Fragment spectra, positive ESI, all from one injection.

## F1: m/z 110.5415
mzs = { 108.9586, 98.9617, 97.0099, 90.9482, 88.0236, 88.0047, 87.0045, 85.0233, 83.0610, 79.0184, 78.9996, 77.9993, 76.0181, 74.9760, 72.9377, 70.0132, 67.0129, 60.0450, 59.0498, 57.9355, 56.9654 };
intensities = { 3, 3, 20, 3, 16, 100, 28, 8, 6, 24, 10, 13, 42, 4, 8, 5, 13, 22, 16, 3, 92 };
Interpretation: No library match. Formula: undetermined. Retention 355 s.

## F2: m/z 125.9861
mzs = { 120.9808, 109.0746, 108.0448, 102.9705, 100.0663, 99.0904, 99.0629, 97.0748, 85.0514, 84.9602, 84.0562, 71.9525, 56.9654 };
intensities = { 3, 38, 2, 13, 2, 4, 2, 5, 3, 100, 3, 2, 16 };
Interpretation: Likely calcium adduct ion: CaC3H4NO2+. Retention 355 s.

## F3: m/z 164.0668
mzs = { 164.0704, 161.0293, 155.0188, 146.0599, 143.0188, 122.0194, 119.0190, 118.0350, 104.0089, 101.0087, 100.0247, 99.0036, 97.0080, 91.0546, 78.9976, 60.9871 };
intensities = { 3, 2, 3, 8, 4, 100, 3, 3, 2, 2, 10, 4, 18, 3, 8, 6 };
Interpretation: Likely magnesium adduct ion: MgC8H12O2+. A better scan would help confirm this. Retention 356 s.

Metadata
Organism: Arabidopsis thaliana
MS platform: Q Exactive
Setting: ambient light
Method: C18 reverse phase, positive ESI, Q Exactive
Material: leaves
Treatment: wounding
Genotype: wild type (Col)
Extract: methanol-water (1:1)
Time: 3 h after wounding
Study: Athaliana WT mutant 0-6h positive mode
